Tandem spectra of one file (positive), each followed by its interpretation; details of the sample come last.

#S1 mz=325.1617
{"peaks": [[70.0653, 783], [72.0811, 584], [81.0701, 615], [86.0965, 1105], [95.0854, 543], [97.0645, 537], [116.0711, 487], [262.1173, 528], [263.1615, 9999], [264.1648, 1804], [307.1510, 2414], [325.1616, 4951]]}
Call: Precursor loses H2O to 307.1510. Fragments with one fitting formula: 86.0965 C5H12N+, 81.0701 C6H9+, 70.0653 C4H8N+. Formula candidates: C12H25N2O8+, score 0.52. Top candidate: [M+H]+ of C12H24N2O8. Eluted at 149 s.

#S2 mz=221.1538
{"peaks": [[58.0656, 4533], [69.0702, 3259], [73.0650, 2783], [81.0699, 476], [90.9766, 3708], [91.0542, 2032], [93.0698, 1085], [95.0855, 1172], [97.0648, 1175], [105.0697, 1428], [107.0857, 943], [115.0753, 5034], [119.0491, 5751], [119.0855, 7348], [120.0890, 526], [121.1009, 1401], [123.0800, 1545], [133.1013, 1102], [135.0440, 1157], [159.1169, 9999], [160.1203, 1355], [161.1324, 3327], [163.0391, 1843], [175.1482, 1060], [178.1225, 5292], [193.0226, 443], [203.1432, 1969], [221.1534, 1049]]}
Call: Precursor loses H2O to 203.1432, CH2O2 to 175.1482, C2H4O2 to 161.1324. Likely formula C14H20O2 ([M+H]+, ion C14H21O2+). (p = 0.86). Eluted at 150 s.

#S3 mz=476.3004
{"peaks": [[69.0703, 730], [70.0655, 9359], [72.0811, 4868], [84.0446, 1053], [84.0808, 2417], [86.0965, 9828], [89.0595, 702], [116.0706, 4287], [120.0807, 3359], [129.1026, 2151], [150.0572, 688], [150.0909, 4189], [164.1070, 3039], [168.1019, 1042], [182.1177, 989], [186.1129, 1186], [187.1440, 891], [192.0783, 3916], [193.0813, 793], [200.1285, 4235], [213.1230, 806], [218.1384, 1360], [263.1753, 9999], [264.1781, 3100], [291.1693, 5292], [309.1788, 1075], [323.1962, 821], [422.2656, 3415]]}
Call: Fragments with one fitting formula: 86.0965 C5H12N+, 72.0811 C4H10N+, 70.0655 C4H8N+. Possible markers: 86.0965 (leucine or isoleucine immonium), 70.0655 (proline immonium). Eluted at 148 s.

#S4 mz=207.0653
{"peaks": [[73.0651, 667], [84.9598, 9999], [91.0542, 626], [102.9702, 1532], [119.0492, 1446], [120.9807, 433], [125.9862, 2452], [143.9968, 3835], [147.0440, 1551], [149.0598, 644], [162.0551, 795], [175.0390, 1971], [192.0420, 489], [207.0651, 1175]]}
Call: Reads as calcium adduct ion (CaC5H15N2O4+). (p = 0.87). Eluted at 148 s.

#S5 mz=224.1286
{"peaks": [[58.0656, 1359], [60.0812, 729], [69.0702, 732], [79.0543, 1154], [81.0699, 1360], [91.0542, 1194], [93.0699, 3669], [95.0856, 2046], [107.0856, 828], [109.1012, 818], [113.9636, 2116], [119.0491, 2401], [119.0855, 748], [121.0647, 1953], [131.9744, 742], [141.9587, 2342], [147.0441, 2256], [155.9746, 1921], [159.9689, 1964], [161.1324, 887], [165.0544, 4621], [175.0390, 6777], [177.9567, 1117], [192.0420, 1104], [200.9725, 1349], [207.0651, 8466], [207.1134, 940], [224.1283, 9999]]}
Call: Precursor loses C3H9N to 165.0544, C5H7NO3 to 95.0856. Ion formula probably C12H18NO3+. Eluted at 150 s.

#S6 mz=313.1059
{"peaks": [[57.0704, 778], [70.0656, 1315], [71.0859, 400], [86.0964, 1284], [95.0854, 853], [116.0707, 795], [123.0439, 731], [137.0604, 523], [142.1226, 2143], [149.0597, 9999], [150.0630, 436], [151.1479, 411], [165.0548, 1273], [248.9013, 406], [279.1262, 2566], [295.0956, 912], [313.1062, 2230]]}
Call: Fragments with one fitting formula: 95.0854 C7H11+, 86.0964 C5H12N+, 70.0656 C4H8N+. Formula candidates: C10H21N2O7S+, score 0.52. Top candidate: [M+H]+ of C10H20N2O7S. Eluted at 150 s.

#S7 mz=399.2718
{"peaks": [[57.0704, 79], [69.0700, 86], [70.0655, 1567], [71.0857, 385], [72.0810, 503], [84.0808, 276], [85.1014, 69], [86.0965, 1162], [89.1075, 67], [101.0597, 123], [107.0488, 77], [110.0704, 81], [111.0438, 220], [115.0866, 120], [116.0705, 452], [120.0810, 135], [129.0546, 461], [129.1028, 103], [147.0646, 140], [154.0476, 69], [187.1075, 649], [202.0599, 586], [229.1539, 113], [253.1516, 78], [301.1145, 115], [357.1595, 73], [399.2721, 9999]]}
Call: Fragments with one fitting formula: 86.0965 C5H12N+, 72.0810 C4H10N+, 70.0655 C4H8N+. Possible markers: 86.0965 (leucine or isoleucine immonium), 70.0655 (proline immonium). Eluted at 151 s.

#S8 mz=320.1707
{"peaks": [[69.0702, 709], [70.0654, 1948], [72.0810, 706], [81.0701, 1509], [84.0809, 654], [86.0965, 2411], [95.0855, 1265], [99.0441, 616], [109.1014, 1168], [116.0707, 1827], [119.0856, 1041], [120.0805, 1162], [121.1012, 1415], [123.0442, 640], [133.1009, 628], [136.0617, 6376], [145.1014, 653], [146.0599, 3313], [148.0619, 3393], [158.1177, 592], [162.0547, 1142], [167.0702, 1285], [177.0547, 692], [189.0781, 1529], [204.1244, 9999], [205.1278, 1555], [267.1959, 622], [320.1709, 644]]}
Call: [M+H]+ of C15H21N5O3; a weak lead is CC(C)=CCNc1ncnc2c1ncn2C1CC(O)C(CO)O1 or something close to it. (p = 0.50). Eluted at 151 s.
Possible structures for C15H21N5O3 [M+H]+ (probability): CC(C)=CCNc1ncnc2c1ncn2C1CC(O)C(CO)O1 0.20; 5  -Deoxy-deoxyzeatin riboside, CC(C)=CCNc1ncnc2c1ncn2C1OC(C)C(O)C1O 0.06; none of these 0.74

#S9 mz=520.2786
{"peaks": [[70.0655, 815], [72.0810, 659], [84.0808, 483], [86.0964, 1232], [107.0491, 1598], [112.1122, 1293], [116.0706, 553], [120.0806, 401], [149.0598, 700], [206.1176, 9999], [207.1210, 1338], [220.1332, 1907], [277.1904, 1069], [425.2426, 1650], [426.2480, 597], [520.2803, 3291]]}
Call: Likely formula C22H41N5O7S ([M+H]+, ion C22H42N5O7S+). A better scan would help confirm this. (p = 0.87). Eluted at 150 s.

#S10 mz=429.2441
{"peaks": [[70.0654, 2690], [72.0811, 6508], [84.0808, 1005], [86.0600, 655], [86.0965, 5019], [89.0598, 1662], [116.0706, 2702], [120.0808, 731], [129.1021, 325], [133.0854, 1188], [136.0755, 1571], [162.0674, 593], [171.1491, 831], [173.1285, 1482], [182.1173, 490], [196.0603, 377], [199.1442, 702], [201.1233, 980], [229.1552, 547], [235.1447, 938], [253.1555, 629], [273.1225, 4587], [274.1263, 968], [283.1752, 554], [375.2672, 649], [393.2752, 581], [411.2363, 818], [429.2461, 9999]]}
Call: Fragments with one fitting formula: 116.0706 C5H10NO2+, 86.0965 C5H12N+, 72.0811 C4H10N+. Possible markers: 86.0965 (leucine or isoleucine immonium). Eluted at 147 s.

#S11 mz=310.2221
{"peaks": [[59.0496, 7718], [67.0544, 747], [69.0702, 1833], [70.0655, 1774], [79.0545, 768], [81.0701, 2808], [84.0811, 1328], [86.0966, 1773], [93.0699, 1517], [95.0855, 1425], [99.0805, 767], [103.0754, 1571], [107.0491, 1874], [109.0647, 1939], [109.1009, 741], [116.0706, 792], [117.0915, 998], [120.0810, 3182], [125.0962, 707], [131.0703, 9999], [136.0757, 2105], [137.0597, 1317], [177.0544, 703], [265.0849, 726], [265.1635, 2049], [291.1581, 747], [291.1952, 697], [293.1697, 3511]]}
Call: Precursor loses C2H7N to 265.1635. Ion formula probably C14H32NO6+. This spectrum alone may not be enough to confirm it. (p = 0.71). Eluted at 151 s.

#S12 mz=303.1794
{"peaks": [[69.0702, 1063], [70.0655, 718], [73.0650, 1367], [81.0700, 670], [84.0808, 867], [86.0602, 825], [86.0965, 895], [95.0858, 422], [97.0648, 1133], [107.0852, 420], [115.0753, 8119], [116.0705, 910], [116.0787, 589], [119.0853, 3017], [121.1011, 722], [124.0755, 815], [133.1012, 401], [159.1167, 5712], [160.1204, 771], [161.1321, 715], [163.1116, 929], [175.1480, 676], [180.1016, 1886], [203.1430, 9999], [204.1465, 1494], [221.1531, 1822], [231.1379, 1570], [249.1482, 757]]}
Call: Likely formula C15H26O6 ([M+H]+, ion C15H27O6+). (p = 0.75). Eluted at 149 s.

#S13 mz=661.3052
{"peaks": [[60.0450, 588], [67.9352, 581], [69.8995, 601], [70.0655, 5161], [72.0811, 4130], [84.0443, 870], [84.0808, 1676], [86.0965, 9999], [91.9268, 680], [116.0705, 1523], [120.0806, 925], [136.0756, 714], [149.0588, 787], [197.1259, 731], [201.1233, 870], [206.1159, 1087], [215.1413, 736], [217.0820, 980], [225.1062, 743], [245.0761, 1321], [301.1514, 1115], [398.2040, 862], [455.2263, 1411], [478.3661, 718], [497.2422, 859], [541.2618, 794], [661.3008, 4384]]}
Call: Likely formula C30H46N4O11 ([M+Na]+, ion C30H46N4NaO11+). A better scan would help confirm this. (p = 0.83). Eluted at 149 s.
Possible structures for C30H46N4O11 [M+Na]+ (probability): CC(C)CC(NC(=O)C(NCC(=O)C(O)C(O)C(O)CO)C(C)O)C(=O)NC(Cc1ccccc1)C(=O)N1CCCC1C(=O)O (in silico) 0.08; CC(C)CC(NC(=O)C1CCCN1C(=O)C(NCC(=O)C(O)C(O)C(O)CO)C(C)O)C(=O)NC(Cc1ccccc1)C(=O)O (in silico) 0.06; none of these 0.86

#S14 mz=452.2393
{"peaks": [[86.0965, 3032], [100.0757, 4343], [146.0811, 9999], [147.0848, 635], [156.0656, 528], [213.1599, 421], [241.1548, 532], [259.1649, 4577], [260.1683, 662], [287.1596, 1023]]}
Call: Likely formula C22H33N3O7 ([M+H]+, ion C22H34N3O7+). (p = 0.90). Eluted at 149 s.

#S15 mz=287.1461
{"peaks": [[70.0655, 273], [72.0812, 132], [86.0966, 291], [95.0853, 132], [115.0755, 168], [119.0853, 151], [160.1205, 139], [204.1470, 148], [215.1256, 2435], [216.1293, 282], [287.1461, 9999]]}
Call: Fragments with one fitting formula: 115.0755 C6H11O2+, 86.0966 C5H12N+, 70.0655 C4H8N+. Eluted at 147 s.

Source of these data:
Source: Mus musculus
Acquired on: Q Exactive
Preparation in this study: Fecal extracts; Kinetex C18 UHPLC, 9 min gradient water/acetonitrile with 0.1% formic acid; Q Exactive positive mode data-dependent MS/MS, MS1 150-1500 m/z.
Strain: C57BL/6N
Method: C18 UHPLC, Q Exactive, positive mode
Material: feces
Dataset: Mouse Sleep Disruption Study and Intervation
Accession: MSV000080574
